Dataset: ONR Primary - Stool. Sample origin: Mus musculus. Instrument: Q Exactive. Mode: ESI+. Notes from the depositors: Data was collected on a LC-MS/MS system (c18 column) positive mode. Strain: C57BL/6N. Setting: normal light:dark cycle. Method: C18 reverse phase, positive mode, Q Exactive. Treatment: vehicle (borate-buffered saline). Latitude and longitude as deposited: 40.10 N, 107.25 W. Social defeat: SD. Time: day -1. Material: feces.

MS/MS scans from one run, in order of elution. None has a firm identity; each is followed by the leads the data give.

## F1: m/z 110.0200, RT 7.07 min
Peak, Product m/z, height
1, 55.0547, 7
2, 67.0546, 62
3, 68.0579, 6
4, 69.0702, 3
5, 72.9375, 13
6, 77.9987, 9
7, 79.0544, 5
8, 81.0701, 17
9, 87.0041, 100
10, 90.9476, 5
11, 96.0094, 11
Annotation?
Unassigned.

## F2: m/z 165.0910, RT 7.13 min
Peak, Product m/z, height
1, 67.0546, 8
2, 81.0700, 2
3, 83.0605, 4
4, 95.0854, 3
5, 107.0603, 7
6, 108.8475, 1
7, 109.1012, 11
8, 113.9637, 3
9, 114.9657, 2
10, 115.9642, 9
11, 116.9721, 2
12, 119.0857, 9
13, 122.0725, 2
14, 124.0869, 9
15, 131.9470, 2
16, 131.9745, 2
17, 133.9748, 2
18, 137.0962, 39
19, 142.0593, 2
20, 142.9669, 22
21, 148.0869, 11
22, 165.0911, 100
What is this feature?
Tentatively Duroquinone, CC1=C(C)C(=O)C(C)=C(C)C1=O (C10H12O2, [M+H]+). (p = 0.63).
Annotated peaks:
m/z 67.0546 C5H7+
m/z 81.0700 C6H9+
m/z 95.0854 C7H11+
m/z 109.1012 C8H13+
m/z 119.0857 C9H11+
m/z 137.0962 C9H13O+
m/z 165.0911 precursor
Chance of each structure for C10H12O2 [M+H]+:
Duroquinone, CC1=C(C)C(=O)C(C)=C(C)C1=O, p=63%
CC1=C2CCC(C)C=C2OC1=O, p=4%
not listed, p=33%

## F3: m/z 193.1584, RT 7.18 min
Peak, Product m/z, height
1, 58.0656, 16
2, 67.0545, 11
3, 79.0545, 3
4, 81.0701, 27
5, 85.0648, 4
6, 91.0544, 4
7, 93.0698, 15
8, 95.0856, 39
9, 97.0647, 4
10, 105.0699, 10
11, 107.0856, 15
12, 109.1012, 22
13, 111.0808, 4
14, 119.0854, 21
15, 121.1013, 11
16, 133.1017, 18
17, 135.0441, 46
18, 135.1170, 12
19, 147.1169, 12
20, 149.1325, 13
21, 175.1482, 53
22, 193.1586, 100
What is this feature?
Likely formula C13H20O ([M+H]+, ion C13H21O+). (p = 0.81).
Annotated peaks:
m/z 67.0545 C5H7+
m/z 79.0545 C6H7+
m/z 81.0701 C6H9+
m/z 85.0648 C5H9O+
m/z 91.0544 C7H7+
m/z 93.0698 C7H9+
m/z 95.0856 C7H11+
m/z 97.0647 C6H9O+
m/z 105.0699 C8H9+
m/z 107.0856 C8H11+
m/z 109.1012 C8H13+
m/z 111.0808 C7H11O+
m/z 119.0854 C9H11+
m/z 121.1013 C9H13+
m/z 133.1017 C10H13+
m/z 135.1170 C10H15+
m/z 147.1169 C11H15+
m/z 149.1325 C11H17+
m/z 175.1482 C13H19+
m/z 193.1586 precursor

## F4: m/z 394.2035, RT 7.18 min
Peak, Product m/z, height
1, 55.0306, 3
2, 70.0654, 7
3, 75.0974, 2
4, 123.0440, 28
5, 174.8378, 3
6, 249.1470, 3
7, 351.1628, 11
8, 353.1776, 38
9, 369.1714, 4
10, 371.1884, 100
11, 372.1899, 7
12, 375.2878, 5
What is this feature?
Small ions: 123.0440 C7H7O2+, 70.0654 C4H8N+.

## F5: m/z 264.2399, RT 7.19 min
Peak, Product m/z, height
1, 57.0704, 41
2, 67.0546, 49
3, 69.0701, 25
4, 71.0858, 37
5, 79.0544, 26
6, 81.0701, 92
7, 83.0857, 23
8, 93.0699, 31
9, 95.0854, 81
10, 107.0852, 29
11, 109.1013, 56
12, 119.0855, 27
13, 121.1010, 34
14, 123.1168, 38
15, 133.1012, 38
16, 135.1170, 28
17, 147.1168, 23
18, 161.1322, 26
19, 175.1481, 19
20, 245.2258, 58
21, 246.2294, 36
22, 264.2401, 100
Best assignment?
Best ion formula, uncertain: C18H31O+. The selected precursor is its M+1 isotope peak. (p = 0.87)

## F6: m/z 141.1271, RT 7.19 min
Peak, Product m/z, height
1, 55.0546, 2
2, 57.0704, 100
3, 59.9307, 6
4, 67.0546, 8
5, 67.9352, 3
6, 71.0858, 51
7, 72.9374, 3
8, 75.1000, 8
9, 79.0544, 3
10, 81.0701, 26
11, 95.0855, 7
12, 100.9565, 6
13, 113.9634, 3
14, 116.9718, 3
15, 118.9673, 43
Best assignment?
Composition C9H17O+; not identified further. (p = 1.00).
Annotated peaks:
m/z 57.0704 C4H9+
m/z 67.0546 C5H7+
m/z 71.0858 C5H11+
m/z 81.0701 C6H9+
m/z 95.0855 C7H11+
Chance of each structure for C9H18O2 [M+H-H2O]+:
Perlargonic acid, CCCCCCCCC(=O)O, p=30%
not listed, p=70%

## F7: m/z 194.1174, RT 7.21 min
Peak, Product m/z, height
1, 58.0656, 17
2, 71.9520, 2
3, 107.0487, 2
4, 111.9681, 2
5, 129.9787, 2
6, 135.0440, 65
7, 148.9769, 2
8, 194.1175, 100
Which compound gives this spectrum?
Tentatively (4-carboxyphenyl)methyl-trimethylazanium, C[N+](C)(C)Cc1ccc(C(=O)O)cc1 (C11H16NO2, [M]+). (p = 0.58).
Annotated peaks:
m/z 58.0656 C3H8N+
m/z 135.0440 C8H7O2+
m/z 194.1175 precursor
Chance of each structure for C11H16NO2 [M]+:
(4-carboxyphenyl)methyl-trimethylazanium, C[N+](C)(C)Cc1ccc(C(=O)O)cc1, p=58%
(3-carboxyphenyl)methyl-trimethylazanium, C[N+](C)(C)Cc1cccc(C(=O)O)c1, p=6%
not listed, p=36%

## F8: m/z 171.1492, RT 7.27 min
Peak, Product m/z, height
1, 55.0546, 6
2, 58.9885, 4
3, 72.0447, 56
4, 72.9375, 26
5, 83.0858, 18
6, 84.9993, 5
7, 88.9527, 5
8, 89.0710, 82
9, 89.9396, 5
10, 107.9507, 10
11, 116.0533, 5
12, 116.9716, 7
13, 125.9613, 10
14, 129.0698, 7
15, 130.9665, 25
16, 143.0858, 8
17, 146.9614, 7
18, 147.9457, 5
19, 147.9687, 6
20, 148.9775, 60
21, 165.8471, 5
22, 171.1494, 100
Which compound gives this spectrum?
Tentatively 3-Cyclohexyl-1,1-dimethylurea, CN(C)C(=O)NC1CCCCC1 (C9H18N2O, [M+H]+). This scan alone may not settle the call. (p = 0.52).
Annotated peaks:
m/z 55.0546 C4H7+
m/z 72.0447 C3H6NO+
m/z 83.0858 C6H11+
m/z 89.0710 C3H9N2O+
m/z 171.1494 precursor
Chance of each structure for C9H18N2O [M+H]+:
3-Cyclohexyl-1,1-dimethylurea, CN(C)C(=O)NC1CCCCC1, p=52%
not listed, p=48%

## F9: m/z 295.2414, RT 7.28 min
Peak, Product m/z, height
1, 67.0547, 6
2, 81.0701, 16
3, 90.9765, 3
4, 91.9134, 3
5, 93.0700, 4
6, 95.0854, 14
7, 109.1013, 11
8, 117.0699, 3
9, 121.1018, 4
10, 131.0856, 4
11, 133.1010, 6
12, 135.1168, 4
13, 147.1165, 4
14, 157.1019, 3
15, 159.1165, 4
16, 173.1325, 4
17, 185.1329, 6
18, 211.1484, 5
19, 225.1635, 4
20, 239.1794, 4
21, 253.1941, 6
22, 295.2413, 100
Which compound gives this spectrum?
Best ion formula, uncertain: C22H31+. (p = 0.76).
Annotated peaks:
m/z 67.0547 C5H7+
m/z 81.0701 C6H9+
m/z 93.0700 C7H9+
m/z 95.0854 C7H11+
m/z 109.1013 C8H13+
m/z 117.0699 C9H9+
m/z 121.1018 C9H13+
m/z 131.0856 C10H11+
m/z 133.1010 C10H13+
m/z 135.1168 C10H15+
m/z 147.1165 C11H15+
m/z 157.1019 C12H13+
m/z 159.1165 C12H15+
m/z 173.1325 C13H17+
m/z 185.1329 C14H17+
m/z 211.1484 C16H19+
m/z 225.1635 C17H21+
m/z 239.1794 C18H23+
m/z 295.2413 precursor

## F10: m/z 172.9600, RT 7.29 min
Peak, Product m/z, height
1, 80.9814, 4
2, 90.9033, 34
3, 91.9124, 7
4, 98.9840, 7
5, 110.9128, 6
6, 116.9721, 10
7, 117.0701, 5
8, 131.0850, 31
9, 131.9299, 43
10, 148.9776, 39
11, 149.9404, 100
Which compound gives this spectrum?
Likely inorganic or metal-containing ion. (p = 0.80)

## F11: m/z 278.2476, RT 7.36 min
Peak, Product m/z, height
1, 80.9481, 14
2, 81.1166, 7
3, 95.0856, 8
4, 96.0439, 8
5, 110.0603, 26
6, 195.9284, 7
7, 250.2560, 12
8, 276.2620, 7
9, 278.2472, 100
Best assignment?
Best ion formula, uncertain: C18H32NO+. This scan alone may not settle the call.

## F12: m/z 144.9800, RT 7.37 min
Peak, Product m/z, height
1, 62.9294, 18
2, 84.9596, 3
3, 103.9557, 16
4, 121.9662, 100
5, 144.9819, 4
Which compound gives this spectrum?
Likely inorganic or metal-containing ion. (p = 0.80)

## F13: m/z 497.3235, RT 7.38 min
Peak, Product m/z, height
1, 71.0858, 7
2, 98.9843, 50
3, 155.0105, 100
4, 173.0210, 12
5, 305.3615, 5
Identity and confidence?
A weak lead: LPG O-18:1, C24H49O8P, [M+H]+. (p = 0.55).
Annotated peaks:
m/z 71.0858 C5H11+
m/z 98.9843 H4O4P+
m/z 155.0105 C3H8O5P+
m/z 173.0210 C3H10O6P+

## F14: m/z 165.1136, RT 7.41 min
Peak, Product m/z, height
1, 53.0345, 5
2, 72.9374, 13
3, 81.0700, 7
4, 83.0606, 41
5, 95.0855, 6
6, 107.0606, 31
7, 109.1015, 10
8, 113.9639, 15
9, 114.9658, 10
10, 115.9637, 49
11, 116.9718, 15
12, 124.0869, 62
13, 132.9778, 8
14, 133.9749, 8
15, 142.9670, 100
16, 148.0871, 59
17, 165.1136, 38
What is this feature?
Best ion formula, uncertain: C8H13N4+.

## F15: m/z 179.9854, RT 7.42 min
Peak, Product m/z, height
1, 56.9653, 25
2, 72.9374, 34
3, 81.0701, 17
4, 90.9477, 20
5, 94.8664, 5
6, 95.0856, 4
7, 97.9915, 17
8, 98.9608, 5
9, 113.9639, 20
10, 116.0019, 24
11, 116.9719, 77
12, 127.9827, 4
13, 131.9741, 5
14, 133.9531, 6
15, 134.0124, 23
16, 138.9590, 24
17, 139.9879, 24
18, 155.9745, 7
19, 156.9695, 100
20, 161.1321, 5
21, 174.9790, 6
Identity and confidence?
Likely iron adduct ion: FeC5H6N3O+. (p = 0.94)

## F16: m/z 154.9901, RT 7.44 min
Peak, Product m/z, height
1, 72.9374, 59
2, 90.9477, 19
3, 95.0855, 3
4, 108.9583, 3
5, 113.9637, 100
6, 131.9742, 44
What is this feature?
Likely inorganic or metal-containing ion. (p = 0.80)

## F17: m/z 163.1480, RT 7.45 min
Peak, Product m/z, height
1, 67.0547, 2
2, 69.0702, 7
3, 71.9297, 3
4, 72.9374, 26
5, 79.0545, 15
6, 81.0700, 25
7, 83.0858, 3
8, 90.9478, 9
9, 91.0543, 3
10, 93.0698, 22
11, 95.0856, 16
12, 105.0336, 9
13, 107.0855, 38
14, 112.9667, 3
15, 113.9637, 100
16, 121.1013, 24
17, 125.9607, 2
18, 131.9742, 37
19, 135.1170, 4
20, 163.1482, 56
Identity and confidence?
Composition C12H19+; not identified further. This scan alone may not settle the call.

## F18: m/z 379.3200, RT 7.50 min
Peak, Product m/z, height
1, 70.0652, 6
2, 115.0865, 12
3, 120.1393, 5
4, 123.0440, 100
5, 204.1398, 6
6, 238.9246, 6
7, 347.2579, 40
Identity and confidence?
Likely formula C24H42O3 ([M+H]+, ion C24H43O3+). Class: Fatty Acyls. This scan alone may not settle the call. (p = 0.92).
Annotated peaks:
m/z 123.0440 C7H7O2+
Chance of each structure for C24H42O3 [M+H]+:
CCCCCCCCCCCCCCCCC(O)Cc1cc(O)cc(O)c1 (in silico), p=10%
not listed, p=90%

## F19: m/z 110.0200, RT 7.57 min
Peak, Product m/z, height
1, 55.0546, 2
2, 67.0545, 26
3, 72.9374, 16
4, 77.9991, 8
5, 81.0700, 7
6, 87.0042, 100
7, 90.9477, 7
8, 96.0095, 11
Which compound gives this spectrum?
Not annotated.

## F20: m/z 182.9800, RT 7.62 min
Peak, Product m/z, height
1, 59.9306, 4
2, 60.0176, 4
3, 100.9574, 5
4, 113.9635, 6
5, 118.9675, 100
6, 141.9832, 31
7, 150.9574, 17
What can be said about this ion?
Likely inorganic or metal-containing ion. (p = 0.80)

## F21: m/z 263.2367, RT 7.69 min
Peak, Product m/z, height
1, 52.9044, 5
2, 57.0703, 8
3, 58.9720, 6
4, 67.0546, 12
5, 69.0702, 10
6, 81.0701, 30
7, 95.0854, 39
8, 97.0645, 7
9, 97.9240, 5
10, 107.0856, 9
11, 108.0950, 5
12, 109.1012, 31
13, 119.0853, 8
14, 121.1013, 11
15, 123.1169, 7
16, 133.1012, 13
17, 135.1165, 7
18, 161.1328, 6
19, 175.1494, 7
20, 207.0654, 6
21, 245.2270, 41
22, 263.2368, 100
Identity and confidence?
Composition C18H31O+; not identified further. Class: Fatty Acyls. (p = 1.00).
Annotated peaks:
m/z 57.0703 C4H9+
m/z 67.0546 C5H7+
m/z 69.0702 C5H9+
m/z 81.0701 C6H9+
m/z 95.0854 C7H11+
m/z 97.0645 C6H9O+
m/z 107.0856 C8H11+
m/z 109.1012 C8H13+
m/z 119.0853 C9H11+
m/z 121.1013 C9H13+
m/z 123.1169 C9H15+
m/z 133.1012 C10H13+
m/z 135.1165 C10H15+
m/z 161.1328 C12H17+
m/z 245.2270 C18H29+
m/z 263.2368 precursor

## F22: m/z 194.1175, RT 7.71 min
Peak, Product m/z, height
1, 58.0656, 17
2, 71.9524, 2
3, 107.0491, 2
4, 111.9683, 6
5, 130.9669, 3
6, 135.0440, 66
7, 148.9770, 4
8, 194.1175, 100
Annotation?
Tentatively (4-carboxyphenyl)methyl-trimethylazanium, C[N+](C)(C)Cc1ccc(C(=O)O)cc1 (C11H16NO2, [M]+). (p = 0.58).
Annotated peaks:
m/z 58.0656 C3H8N+
m/z 135.0440 C8H7O2+
m/z 194.1175 precursor
Chance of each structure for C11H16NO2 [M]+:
(4-carboxyphenyl)methyl-trimethylazanium, C[N+](C)(C)Cc1ccc(C(=O)O)cc1, p=58%
(3-carboxyphenyl)methyl-trimethylazanium, C[N+](C)(C)Cc1cccc(C(=O)O)c1, p=6%
not listed, p=36%
